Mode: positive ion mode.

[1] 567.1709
195.0290:999[C9H7O5+] 219.0288:328[C11H7O5+] 339.0867:295[C19H15O6+] 417.1194:286[C21H21O9+] 315.0866:282[C17H15O6+] 285.0745:252 261.0398:243[C13H9O6+] 297.0763:223[C17H13O5+] 231.0291:214[C12H7O5+] 191.0342:164[C10H7O4+] 73.0293:158[C3H5O2+] 165.0190:153[C8H5O4+] 399.1080:153[C21H19O8+] 378.9298:138 435.1285:120[C21H23O10+] 351.0883:113 381.0979:75 147.0439:74[C9H7O2+] 378.9733:58 273.0756:48[C15H13O5+] 378.8885:46 369.0945:43 363.0840:42 274.9866:37 519.3173:33 194.8277:32 83.0979:31 56.9850:27 55.0473:26
Call: [M+H]+ of C26H30O14; a weak lead is O=C1CC(c2ccc(O)cc2)Oc2cc(O)c(C3OC(CO)C(O)C(O)C3OC3OCC(O)C(O)C3O)c(O)c21 or something close to it. Likely class: Flavonoids. Eluted at 81 s.

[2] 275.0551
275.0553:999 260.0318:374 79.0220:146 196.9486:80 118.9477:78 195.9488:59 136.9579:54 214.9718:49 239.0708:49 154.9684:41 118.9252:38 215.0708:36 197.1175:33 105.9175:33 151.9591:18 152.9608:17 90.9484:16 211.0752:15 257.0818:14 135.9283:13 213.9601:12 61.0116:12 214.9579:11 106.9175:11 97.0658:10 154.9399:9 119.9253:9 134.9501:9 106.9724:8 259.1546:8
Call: Ion formula probably C14H11O6+. Eluted at 93 s.

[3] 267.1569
194.0918:999 165.0891:840[C8H14NaO2+] 267.1565:715[C13H24NaO4+ precursor] 249.1467:457[C13H22NaO3+ (loss of H2O)] 193.0839:436[C9H14NaO3+ (loss of C4H10O)] 136.0494:91 206.1284:46 108.0548:46 197.9314:44 251.9446:38 85.1186:36 84.9962:35 63.9127:33 50.9607:32
Call: Ion formula probably C13H24NaO4+. Eluted at 95 s.

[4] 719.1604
557.1077:999[C30H21O11+] 431.0762:751[C24H15O8+] 403.0811:640[C23H15O7+] 405.0966:339[C23H17O7+] 231.0659:44[C13H11O4+] 153.0183:43[C7H5O4+] 327.0499:33 378.9265:22 378.8844:13 719.1589:11[C36H31O16+ precursor]
Call: C36H31O16+; most likely C36H30O16 as [M+H]+. No structure assigned. Likely class: Flavonoids. Eluted at 116 s.
Ranked candidates for C36H30O16 [M+H]+: fukugiside, O=C1c2c(O)cc(O)cc2OC(c2ccc(O)cc2)C1c1c(OC2OC(CO)C(O)C(O)C2O)cc(O)c2c(=O)cc(-c3ccc(O)c(O)c3)oc12: 0.13; other: 0.87

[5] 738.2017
153.0181:999[C7H5O4+] 559.1230:351[C30H23O11+] 271.0597:302[C15H11O5+] 297.0389:268[C16H9O6+] 269.0442:188[C15H9O5+] 423.0704:125[C22H15O9+] 231.0648:65[C13H11O4+] 433.0919:41[C24H17O8+] 407.1130:37 241.0490:36 163.0388:34 85.0291:32 177.0179:29 317.0298:22 405.0978:21 127.0389:17 315.0489:14 97.0287:11 243.0652:10
Call: [M+NH4]+ of C36H32O16; a weak lead is Xanthochymusside, O=C1CC(c2ccc(O)c(O)c2)Oc2c1c(O)cc(OC1OC(CO)C(O)C(O)C1O)c2C1C(=O)c2c(O)cc(O)cc2OC1c1ccc(O)cc1 or something close to it. Likely class: Flavonoids. Eluted at 118 s.

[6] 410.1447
179.0340:999[C9H7O4+] 111.0444:625[C6H7O2+] 109.0289:623[C6H5O2+] 317.0663:444[C16H13O7+ (loss of C3H11NO2)] 307.0813:431[C15H15O7+] 289.0696:352 221.0809:349[C12H13O4+] 83.0498:309[C5H7O+] 375.1079:289[C19H19O8+ (loss of H2O + NH3)] 271.0594:218 261.0758:188[C14H13O5+] 378.9246:121 181.0497:112[C9H9O4+] 335.0771:64[C16H15O8+ (loss of C3H9NO)] 99.0445:64[C5H7O2+] 357.0967:62[C19H17O7+ (loss of 2 H2O + NH3)] 243.0654:62[C14H11O4+] 378.8807:60 289.0370:52 69.0706:50[C5H9+] 301.1089:47[C17H17O5+] 187.0746:44 393.1161:39 205.0482:38 378.9687:32 215.0703:32 144.9995:30 283.0958:29 379.0341:29 206.1001:28 105.0344:28 55.0551:25 53.0396:25 121.9551:25
Call: Ion formula probably C19H24NO9+. Eluted at 120 s.

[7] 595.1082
153.0184:999[C7H5O4+] 577.0980:243[C29H21O13+ (loss of H2O)] 559.0856:111[C29H19O12+ (loss of 2 H2O)] 269.0442:93[C15H9O5+] 231.0655:71[C13H11O4+] 107.0497:63[C7H7O+] 378.8951:37 378.9361:33 411.0724:24 271.0609:22 243.0643:21 378.9909:21 121.0287:20 319.0466:20 424.4879:18 409.4708:18 492.8177:17 379.0399:17 56.0453:16 342.1777:16 276.2599:14
Call: Ion formula probably C29H23O14+. Eluted at 121 s.

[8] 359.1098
359.1097:999[C17H20NaO7+ precursor] 173.9923:449 273.0367:356[C12H10NaO6+ (loss of C5H10O)] 192.0029:103[C7H5NaO5+•] 291.0475:64[C12H12NaO7+ (loss of C5H8)] 190.9952:63[C7H4NaO5+] 341.0994:40[C17H18NaO6+ (loss of H2O)] 247.0580:24[C11H12NaO5+] 172.9841:21 260.0651:9 242.0532:6 167.0340:5 311.0549:5
Call: Ion formula probably C17H20NaO7+. Eluted at 123 s.

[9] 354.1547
251.0551:999[C12H11O6+] 233.0446:739 205.0499:215[C11H9O4+] 215.0335:142 223.0603:128[C11H11O5+] 189.0552:120[C11H9O3+] 99.0446:96[C5H7O2+] 69.0708:93[C5H9+] 171.0294:86[C7H7O5+] 153.0184:86[C7H5O4+] 207.0652:69[C11H11O4+] 191.0336:66[C10H7O4+] 354.1544:65[C17H24NO7+ precursor] 109.0289:58[C6H5O2+] 187.0389:56[C11H7O3+] 159.0444:30 319.1197:30 301.1075:26 269.0659:26 137.0234:26 161.0603:26 183.0288:20 337.1276:19 255.1005:19 283.0974:17 177.0547:17 303.3747:15 288.1851:15 261.3095:13 179.0695:13 259.2729:13 245.7930:13 90.8594:13 95.0136:12 63.0269:12
Call: Ion formula probably C17H24NO7+. Eluted at 126 s.

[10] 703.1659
541.1130:999[C30H21O10+] 387.0864:785[C23H15O6+] 415.0813:686[C24H15O7+] 389.1022:341[C23H17O6+] 557.1074:262[C30H21O11+] 431.0768:175[C24H15O8+] 403.0813:165[C23H15O7+] 405.0956:65[C23H17O7+] 378.9070:52 378.8647:39 231.0659:33 153.0186:33 415.1371:25 378.9459:19 445.8971:15 515.6752:15 210.1693:14 50.9092:11
Call: Ion formula probably C36H31O15+. Eluted at 134 s.

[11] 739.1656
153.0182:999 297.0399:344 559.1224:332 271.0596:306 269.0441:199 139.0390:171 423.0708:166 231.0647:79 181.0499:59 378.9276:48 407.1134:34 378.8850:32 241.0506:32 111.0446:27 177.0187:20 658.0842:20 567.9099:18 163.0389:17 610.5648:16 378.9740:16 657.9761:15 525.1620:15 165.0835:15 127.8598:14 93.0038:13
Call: Tentative formulas, best first: C39H31O15+ (score 0.51, explains 87%). If right, neutral C39H30O15, [M+H]+. If C39H31O15+: assigned ions: 559.1224 C30H23O11+, 423.0708 C22H15O9+, 297.0399 C16H9O6+, 271.0596 C15H11O5+, 269.0441 C15H9O5+, 231.0647 C13H11O4+, 181.0499 C9H9O4+, 153.0182 C7H5O4+, 139.0390 C7H7O3+. Eluted at 137 s.

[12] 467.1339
368.0892:999[C20H16O7+•] 335.0549:756[C19H11O6+] 439.1393:639[C24H23O8+ (loss of CO)] 421.1266:626 381.0605:606[C20H13O8+ (loss of C5H10O)] 193.0138:564[C9H5O5+] 311.0548:536[C17H11O6+] 312.0246:446 300.0266:353[C15H8O7+•] 69.0706:351[C5H9+] 213.0548:253[C13H9O3+] 353.0653:204[C19H13O7+] 213.0907:198[C14H13O2+] 313.0344:192[C16H9O7+] 255.1024:173[C16H15O3+] 378.8936:153 378.9358:141 403.1183:104[C24H19O6+ (loss of CH2O2 + H2O)] 297.0390:101[C16H9O6+] 301.0345:99[C15H9O7+] 229.1229:86[C15H17O2+] 109.0289:76[C6H5O2+] 337.0711:72[C19H13O6+] 399.0707:71[C20H15O9+ (loss of C5H8)] 313.1070:69[C18H17O5+] 243.0275:66 281.0441:63[C16H9O5+] 283.0586:63 339.0495:60[C18H11O7+] 116.9591:53 56.9996:52 86.9411:52 242.2277:52 378.9782:50 172.1556:49 71.0865:43[C5H11+]
Call: Ion formula probably C25H23O9+. Eluted at 142 s.

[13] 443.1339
425.1227:999[C23H21O8+ (loss of H2O)] 367.0810:824[C20H15O7+ (loss of C3H8O2)] 397.1278:493[C22H21O7+ (loss of CH2O2)] 369.0609:334[C19H13O8+ (loss of C4H10O)] 257.1159:155 201.0552:142[C12H9O3+] 378.9315:138 213.0548:90[C13H9O3+] 407.1128:78[C23H19O7+ (loss of 2 H2O)] 443.1326:75[C23H23O9+ precursor] 378.8898:70 217.0853:69[C13H13O3+] 355.0807:59[C19H15O7+ (loss of C4H8O2)] 378.9811:56 169.0123:54 367.0339:51 91.9763:49 151.0042:48 136.8607:47 145.8706:45 367.0197:39
Call: C23H23O9+; most likely C23H22O9 as [M+H]+. No structure assigned. Eluted at 145 s.
Ranked candidates for C23H22O9 [M+H]+: COc1c2c(cc3oc4c(C(O)CC(C)(C)O)ccc(O)c4c(=O)c13)OC1OC=CC21O: 0.31; other: 0.69

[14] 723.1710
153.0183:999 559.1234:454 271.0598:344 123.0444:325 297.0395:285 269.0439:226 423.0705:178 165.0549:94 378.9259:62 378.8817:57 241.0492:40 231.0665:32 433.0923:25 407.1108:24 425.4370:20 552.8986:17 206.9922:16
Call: Tentative formulas, best first: C30H36NaO19+ (score 0.11, explains 92%). Eluted at 146 s.

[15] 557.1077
271.0236:999 261.0391:168[C13H9O6+] 153.0183:145[C7H5O4+] 557.1082:123[C30H21O11+ precursor] 403.0807:70[C23H15O7+] 271.0581:69 287.0553:63[C15H11O6+] 431.0760:63[C24H15O8+] 405.0965:55[C23H17O7+] 243.0289:51[C13H7O5+] 269.0438:47[C15H9O5+] 215.0336:45[C12H7O4+] 203.0340:41[C11H7O4+] 177.0183:40 313.0343:39 297.0396:30 289.0339:30 107.0495:30 241.0488:27 283.0598:27 123.0439:27 421.0550:22 378.9245:15 197.0231:13 311.0561:13 187.0387:12 245.0443:12 295.0600:12 323.0548:10
Call: [M+H]+ of C30H20O11; a weak lead is Fukugetin, O=C1c2c(O)cc(O)cc2OC(c2ccc(O)cc2)C1c1c(O)cc(O)c2c(=O)cc(-c3ccc(O)c(O)c3)oc12 or something close to it. Likely class: Flavonoids. Eluted at 148 s.
Ranked candidates for C30H20O11 [M+H]+: Fukugetin, O=C1c2c(O)cc(O)cc2OC(c2ccc(O)cc2)C1c1c(O)cc(O)c2c(=O)cc(-c3ccc(O)c(O)c3)oc12: 0.36; 3'-Hydroxy-Volkensiflavon, O=C1c2c(O)cc(O)cc2OC(c2ccc(O)c(O)c2)C1c1c(O)cc(O)c2c(=O)cc(-c3ccc(O)cc3)oc12: 0.12; other: 0.52

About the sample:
Organism: Garcinia hanburyi
Mass spectrometer: Q Exactive
Preparation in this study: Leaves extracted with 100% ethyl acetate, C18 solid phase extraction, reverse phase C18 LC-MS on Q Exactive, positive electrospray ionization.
Extract: ethyl acetate (100%)
Material: leaves
Method: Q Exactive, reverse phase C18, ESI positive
Project: sdiv ecometabolomics toydataset
Keywords: ecometabolomics
